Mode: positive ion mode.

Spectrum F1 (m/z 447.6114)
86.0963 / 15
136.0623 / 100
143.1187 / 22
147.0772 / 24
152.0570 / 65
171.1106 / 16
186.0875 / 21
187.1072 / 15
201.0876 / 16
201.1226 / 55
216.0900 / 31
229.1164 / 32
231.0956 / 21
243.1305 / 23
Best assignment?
Low-mass fragments fit 143.1187 C7H15N2O+, 86.0963 C5H12N+. Often a marker: 86.0963 (leucine or isoleucine immonium); isomers are possible. No confident formula. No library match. It comes off at 2.5 min.

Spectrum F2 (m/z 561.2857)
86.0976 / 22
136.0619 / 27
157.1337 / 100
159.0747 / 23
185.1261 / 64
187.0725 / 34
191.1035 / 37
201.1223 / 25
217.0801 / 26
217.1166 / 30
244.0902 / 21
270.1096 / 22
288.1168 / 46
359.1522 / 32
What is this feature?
Ion formula probably C23H41N6O10+. This ion alone may not settle the call. Confidence 0.78. It comes off at 2.6 min.
Peaks: m/z 359.1522 C9H23N6O9+; m/z 270.1096 C11H16N3O5+; m/z 217.0801 C6H11N5O4+•; m/z 157.1337 C8H17N2O+; m/z 136.0619 C5H6N5+

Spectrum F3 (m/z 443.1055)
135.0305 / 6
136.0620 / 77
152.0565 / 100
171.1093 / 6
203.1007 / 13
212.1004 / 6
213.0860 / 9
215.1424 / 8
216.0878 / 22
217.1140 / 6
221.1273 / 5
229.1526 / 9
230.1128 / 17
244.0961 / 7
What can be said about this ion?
No confident formula. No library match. It comes off at 2.6 min.

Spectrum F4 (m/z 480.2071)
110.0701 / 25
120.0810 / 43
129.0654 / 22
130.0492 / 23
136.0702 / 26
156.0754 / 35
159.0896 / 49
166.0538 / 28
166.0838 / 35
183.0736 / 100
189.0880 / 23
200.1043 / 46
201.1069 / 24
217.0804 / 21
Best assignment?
Ion formula probably C21H30N5O8+. Confidence 0.56. It comes off at 2.7 min.
Peaks: m/z 217.0804 C6H11N5O4+•; m/z 189.0880 C7H13N2O4+; m/z 130.0492 C5H8NO3+; m/z 129.0654 C5H9N2O2+; m/z 120.0810 C8H10N+

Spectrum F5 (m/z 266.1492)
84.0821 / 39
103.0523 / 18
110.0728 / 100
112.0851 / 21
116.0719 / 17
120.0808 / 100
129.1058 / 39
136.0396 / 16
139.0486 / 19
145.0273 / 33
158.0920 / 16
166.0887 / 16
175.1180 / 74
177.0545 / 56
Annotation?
Low-mass fragments fit 158.0920 C6H12N3O2+, 120.0808 C8H10N+. Often a marker: 120.0808 (phenylalanine immonium); isomers are possible. No confident formula. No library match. It comes off at 2.9 min.

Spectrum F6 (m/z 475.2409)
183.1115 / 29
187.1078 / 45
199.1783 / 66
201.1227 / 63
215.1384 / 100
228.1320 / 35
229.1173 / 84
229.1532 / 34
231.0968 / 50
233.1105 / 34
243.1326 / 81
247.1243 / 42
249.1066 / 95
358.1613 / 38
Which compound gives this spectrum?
No confident formula. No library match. It comes off at 2.9 min.

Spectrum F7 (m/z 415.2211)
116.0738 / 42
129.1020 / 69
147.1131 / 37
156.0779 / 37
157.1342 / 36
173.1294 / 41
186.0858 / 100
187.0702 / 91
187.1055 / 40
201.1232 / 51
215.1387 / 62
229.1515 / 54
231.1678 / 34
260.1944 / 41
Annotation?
Low-mass fragments fit 157.1342 C8H17N2O+. No confident formula. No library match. It comes off at 3.0 min.

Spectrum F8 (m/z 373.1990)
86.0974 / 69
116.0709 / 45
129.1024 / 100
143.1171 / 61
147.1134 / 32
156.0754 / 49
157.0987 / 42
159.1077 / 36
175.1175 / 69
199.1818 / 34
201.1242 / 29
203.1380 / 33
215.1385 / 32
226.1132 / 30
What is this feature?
Low-mass fragments fit 116.0709 C5H10NO2+. No confident formula. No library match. It comes off at 3.1 min.

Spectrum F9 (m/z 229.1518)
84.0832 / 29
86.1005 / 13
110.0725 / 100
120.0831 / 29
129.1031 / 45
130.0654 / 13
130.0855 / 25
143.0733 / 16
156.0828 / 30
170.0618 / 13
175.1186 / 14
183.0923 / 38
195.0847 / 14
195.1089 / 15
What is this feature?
No confident formula. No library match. It comes off at 3.2 min.

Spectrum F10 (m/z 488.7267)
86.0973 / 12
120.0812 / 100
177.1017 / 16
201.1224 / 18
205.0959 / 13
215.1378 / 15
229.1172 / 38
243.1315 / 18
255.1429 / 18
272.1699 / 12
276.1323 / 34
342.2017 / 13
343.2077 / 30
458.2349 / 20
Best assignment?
Low-mass fragments fit 120.0812 C8H10N+, 86.0973 C5H12N+. Often a marker: 120.0812 (phenylalanine immonium); isomers are possible. No confident formula. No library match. It comes off at 3.2 min.

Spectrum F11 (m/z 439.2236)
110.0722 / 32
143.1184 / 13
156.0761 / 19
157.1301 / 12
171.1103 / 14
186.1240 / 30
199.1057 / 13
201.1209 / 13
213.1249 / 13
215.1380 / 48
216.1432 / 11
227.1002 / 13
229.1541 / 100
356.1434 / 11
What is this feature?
Low-mass fragments fit 156.0761 C6H10N3O2+, 143.1184 C7H15N2O+. No confident formula. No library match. It comes off at 3.3 min.

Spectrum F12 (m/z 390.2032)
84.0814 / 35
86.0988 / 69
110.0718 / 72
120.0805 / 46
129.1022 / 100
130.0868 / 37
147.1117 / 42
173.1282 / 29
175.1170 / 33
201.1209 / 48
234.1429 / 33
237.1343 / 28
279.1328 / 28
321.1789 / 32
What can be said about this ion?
Low-mass fragments fit 130.0868 C6H12NO2+, 120.0805 C8H10N+, 84.0814 C5H10N+. Often a marker: 120.0805 (phenylalanine immonium), 84.0814 (lysine or pipecolate immonium); isomers are possible. No confident formula. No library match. It comes off at 3.4 min.

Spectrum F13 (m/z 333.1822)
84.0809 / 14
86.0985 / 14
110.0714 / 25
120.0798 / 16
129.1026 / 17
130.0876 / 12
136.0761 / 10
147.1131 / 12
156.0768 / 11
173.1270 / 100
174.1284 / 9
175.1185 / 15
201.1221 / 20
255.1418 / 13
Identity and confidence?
Low-mass fragments fit 136.0761 C8H10NO+, 129.1026 C6H13N2O+, 84.0809 C5H10N+. No confident formula. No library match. It comes off at 3.4 min.

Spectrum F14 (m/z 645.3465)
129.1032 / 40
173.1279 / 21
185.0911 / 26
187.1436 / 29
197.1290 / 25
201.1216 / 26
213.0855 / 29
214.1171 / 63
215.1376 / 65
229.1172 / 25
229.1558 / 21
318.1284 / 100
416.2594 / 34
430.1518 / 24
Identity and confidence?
Low-mass fragments fit 129.1032 C6H13N2O+. No confident formula. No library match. It comes off at 3.4 min.

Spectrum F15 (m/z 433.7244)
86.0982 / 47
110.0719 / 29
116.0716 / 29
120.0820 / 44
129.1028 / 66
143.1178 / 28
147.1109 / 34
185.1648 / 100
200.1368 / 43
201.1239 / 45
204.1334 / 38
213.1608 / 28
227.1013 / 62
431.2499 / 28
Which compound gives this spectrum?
Low-mass fragments fit 129.1028 C6H13N2O+, 116.0716 C5H10NO2+. No confident formula. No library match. It comes off at 3.5 min.

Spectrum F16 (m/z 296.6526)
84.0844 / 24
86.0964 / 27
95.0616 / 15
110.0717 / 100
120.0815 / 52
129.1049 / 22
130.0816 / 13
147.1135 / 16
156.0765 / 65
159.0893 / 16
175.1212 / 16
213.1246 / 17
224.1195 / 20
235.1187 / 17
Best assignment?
Low-mass fragments fit 86.0964 C5H12N+. Often a marker: 86.0964 (leucine or isoleucine immonium); isomers are possible. No confident formula. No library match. It comes off at 3.5 min.

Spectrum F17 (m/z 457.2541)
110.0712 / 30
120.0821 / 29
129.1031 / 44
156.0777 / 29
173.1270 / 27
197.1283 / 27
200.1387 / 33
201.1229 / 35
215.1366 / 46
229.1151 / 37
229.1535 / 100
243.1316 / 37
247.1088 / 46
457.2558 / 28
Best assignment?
Low-mass fragments fit 129.1031 C6H13N2O+, 110.0712 C5H8N3+. Often a marker: 110.0712 (histidine immonium); isomers are possible. No confident formula. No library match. It comes off at 3.5 min.

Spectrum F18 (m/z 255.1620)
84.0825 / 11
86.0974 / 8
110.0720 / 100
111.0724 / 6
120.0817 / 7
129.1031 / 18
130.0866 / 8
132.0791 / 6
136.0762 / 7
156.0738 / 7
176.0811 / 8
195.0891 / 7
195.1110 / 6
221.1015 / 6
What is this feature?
Low-mass fragments fit 120.0817 C8H10N+, 86.0974 C5H12N+. No confident formula. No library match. It comes off at 3.7 min.

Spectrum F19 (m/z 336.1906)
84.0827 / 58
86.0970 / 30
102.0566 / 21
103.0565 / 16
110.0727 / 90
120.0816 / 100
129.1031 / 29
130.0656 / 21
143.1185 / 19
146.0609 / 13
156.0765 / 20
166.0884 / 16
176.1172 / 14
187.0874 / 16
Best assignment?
Ion C17H26N3O4+, likely [M+H]+ of C17H25N3O4; structure open. Confidence 0.79. It comes off at 3.8 min.
Structure candidates for C17H25N3O4 [M+H]+, most likely first: Gly-Leu-Phe, CC(C)CC(NC(=O)CN)C(=O)NC(Cc1ccccc1)C(=O)O 15%; Leu-Gly-Phe, CC(C)CC(N)C(=O)NCC(=O)NC(Cc1ccccc1)C(=O)O 12%; Phe-Gly-Leu, CC(C)CC(NC(=O)CNC(=O)C(N)Cc1ccccc1)C(=O)O 4%; other 69%
Peaks: m/z 187.0874 C11H11N2O+ (C6H15NO3 lost); m/z 156.0765 C6H10N3O2+ (C11H16O2 lost); m/z 146.0609 C9H8NO+ (C8H18N2O3 lost); m/z 143.1185 C7H15N2O+ (C10H11NO3 lost); m/z 130.0656 C9H8N+; m/z 129.1031 C6H13N2O+; m/z 120.0816 C8H10N+; m/z 86.0970 C5H12N+

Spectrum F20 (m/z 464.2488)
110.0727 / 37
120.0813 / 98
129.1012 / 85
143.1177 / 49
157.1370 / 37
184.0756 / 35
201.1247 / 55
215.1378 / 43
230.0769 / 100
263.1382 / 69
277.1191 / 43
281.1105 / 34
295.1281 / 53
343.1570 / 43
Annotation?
Low-mass fragments fit 120.0813 C8H10N+. Often a marker: 120.0813 (phenylalanine immonium); isomers are possible. No confident formula. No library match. It comes off at 3.8 min.

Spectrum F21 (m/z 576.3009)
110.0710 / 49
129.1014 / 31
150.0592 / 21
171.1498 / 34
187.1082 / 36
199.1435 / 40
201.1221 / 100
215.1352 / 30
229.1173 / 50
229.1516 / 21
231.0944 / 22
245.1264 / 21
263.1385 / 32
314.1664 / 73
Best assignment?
Ion C25H46N5O8S+, likely [M+H]+ of C25H45N5O8S; structure open. Likely class: Carboxylic acids and derivatives. A better scan would help confirm this. Confidence 0.91. It comes off at 3.8 min.
Structure candidates for C25H45N5O8S [M+H]+, most likely first: CSCCC(NC(=O)C(CC(C)C)NC(=O)C(CC(=O)O)NC(=O)C(NC(=O)C(N)C(C)C)C(C)C)C(=O)O (in silico) 8%; CCC(C)C(NC(=O)C(CC(=O)O)NC(=O)C(NC(=O)C(N)C(C)C)C(C)C)C(=O)NC(CCSC)C(=O)O (in silico) 5%; other 87%
Peaks: m/z 263.1385 C14H19N2O3+; m/z 199.1435 C10H19N2O2+; m/z 187.1082 C8H15N2O3+; m/z 171.1498 C9H19N2O+; m/z 150.0592 C5H12NO2S+; m/z 129.1014 C6H13N2O+; m/z 110.0710 C5H8N3+

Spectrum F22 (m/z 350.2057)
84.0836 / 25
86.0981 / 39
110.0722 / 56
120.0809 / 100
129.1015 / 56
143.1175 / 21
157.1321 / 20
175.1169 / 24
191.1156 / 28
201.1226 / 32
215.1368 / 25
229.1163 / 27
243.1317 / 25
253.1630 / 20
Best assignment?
Ion C18H28N3O4+, likely [M+H]+ of C18H27N3O4; structure open. Confidence 0.76. It comes off at 3.8 min.
Structure candidates for C18H27N3O4 [M+H]+, most likely first: Ala-Phe-Leu, CC(C)CC(NC(=O)C(Cc1ccccc1)NC(=O)C(C)N)C(=O)O 7%; Ala-Leu-Phe, CC(C)CC(NC(=O)C(C)N)C(=O)NC(Cc1ccccc1)C(=O)O 7%; Leu-Ala-Phe, CC(C)CC(N)C(=O)NC(C)C(=O)NC(Cc1ccccc1)C(=O)O 4%; Ala-Ile-Phe, CCC(C)C(NC(=O)C(C)N)C(=O)NC(Cc1ccccc1)C(=O)O 4%; other 78%
Peaks: m/z 201.1226 C9H17N2O3+ (C9H11NO lost); m/z 143.1175 C7H15N2O+; m/z 129.1015 C6H13N2O+; m/z 120.0809 C8H10N+; m/z 110.0722 C5H8N3+

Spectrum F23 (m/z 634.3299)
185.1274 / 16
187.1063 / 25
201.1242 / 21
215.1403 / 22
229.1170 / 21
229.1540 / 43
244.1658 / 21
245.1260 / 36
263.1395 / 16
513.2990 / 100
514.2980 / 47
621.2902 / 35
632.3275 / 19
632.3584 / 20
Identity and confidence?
No confident formula. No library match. It comes off at 3.8 min.

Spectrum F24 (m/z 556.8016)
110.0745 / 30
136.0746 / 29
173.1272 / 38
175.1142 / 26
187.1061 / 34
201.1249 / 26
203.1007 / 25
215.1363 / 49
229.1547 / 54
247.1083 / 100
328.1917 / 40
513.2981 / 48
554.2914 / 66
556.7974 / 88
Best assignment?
No confident formula. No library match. It comes off at 3.8 min.

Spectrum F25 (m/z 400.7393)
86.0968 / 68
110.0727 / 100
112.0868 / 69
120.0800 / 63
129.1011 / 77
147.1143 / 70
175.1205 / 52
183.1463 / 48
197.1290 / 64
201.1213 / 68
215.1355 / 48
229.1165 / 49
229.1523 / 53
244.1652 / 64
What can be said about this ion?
Low-mass fragments fit 120.0800 C8H10N+, 112.0868 C5H10N3+, 86.0968 C5H12N+. Often a marker: 120.0800 (phenylalanine immonium), 86.0968 (leucine or isoleucine immonium); isomers are possible. No confident formula. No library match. It comes off at 3.9 min.

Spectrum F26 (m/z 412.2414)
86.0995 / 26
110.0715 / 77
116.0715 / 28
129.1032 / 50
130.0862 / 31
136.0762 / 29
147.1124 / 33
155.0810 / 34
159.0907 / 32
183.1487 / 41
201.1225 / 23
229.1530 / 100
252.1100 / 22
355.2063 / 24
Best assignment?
Low-mass fragments fit 147.1124 C6H15N2O2+, 136.0762 C8H10NO+, 129.1032 C6H13N2O+, 116.0715 C5H10NO2+. Often a marker: 136.0762 (tyrosine immonium); isomers are possible. No confident formula. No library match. It comes off at 3.9 min.

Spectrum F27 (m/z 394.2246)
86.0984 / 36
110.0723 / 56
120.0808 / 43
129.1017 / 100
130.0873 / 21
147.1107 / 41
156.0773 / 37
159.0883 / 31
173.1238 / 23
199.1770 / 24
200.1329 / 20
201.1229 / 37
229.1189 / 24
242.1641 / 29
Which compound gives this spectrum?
Low-mass fragments fit 120.0808 C8H10N+. Often a marker: 120.0808 (phenylalanine immonium); isomers are possible. No confident formula. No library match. It comes off at 3.9 min.

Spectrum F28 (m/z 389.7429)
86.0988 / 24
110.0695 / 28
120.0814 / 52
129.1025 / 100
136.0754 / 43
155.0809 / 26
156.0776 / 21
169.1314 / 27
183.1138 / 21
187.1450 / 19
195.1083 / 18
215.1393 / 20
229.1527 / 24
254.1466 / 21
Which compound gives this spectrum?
Low-mass fragments fit 129.1025 C6H13N2O+, 120.0814 C8H10N+. Often a marker: 120.0814 (phenylalanine immonium); isomers are possible. No confident formula. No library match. It comes off at 3.9 min.

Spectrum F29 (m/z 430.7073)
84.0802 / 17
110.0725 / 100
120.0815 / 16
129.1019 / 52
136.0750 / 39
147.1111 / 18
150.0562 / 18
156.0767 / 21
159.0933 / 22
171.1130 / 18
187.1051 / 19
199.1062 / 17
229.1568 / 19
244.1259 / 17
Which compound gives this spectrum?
Low-mass fragments fit 156.0767 C6H10N3O2+, 120.0815 C8H10N+, 84.0802 C5H10N+. Often a marker: 120.0815 (phenylalanine immonium), 84.0802 (lysine or pipecolate immonium); isomers are possible. No confident formula. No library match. It comes off at 3.9 min.

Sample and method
Source: Mus musculus
Instrument: maXis 4G
Treatment: glycocholic acid gavage
Material: jejunum
Extract: methanol-water (7:3)
Study: Bile acids gavage experiment
Accession: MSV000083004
